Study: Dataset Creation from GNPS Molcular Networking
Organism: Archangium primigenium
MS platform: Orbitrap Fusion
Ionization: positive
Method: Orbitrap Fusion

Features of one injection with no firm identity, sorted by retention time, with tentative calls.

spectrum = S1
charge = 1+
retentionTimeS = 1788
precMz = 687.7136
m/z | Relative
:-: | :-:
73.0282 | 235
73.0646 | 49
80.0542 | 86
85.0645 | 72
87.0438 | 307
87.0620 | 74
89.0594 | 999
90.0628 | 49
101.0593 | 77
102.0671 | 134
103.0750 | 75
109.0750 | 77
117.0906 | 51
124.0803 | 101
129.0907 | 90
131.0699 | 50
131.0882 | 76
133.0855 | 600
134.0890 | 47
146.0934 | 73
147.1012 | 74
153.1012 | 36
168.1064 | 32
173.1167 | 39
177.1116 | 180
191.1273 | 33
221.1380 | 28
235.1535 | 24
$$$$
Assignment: Low-mass fragments fit 147.1012 C7H15O3+, 133.0855 C6H13O3+, 131.0699 C6H11O3+, 129.0907 C7H13O2+, 117.0906 C6H13O2+, 103.0750 C5H11O2+, 101.0593 C5H9O2+, 89.0594 C4H9O2+, 87.0438 C4H7O2+, 85.0645 C5H9O+, 73.0282 C3H5O2+.

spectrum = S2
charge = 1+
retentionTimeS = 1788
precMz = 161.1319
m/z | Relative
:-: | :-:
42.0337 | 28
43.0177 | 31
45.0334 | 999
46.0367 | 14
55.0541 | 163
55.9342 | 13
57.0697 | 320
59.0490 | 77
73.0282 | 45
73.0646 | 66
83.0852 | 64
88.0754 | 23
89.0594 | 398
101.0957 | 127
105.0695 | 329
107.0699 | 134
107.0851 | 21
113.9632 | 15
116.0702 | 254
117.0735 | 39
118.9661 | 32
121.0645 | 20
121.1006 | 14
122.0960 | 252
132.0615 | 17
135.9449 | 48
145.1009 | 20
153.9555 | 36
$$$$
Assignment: Tentative composition C12H17+. May be an in-source fragment. Some main peaks are unassigned, so the spectrum may be mixed.

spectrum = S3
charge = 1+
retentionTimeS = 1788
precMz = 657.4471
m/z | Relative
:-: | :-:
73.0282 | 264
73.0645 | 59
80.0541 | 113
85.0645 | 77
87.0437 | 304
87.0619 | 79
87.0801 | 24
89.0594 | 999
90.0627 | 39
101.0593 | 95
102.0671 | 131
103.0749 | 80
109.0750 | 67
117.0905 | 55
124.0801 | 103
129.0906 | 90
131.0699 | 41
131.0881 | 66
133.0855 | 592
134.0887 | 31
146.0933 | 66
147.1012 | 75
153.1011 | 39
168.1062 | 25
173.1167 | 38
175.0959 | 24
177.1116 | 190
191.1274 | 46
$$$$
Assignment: Low-mass fragments fit 147.1012 C7H15O3+, 133.0855 C6H13O3+, 129.0906 C7H13O2+, 117.0905 C6H13O2+, 103.0749 C5H11O2+, 101.0593 C5H9O2+, 89.0594 C4H9O2+, 87.0437 C4H7O2+, 85.0645 C5H9O+, 73.0645 C4H9O+, 73.0282 C3H5O2+.
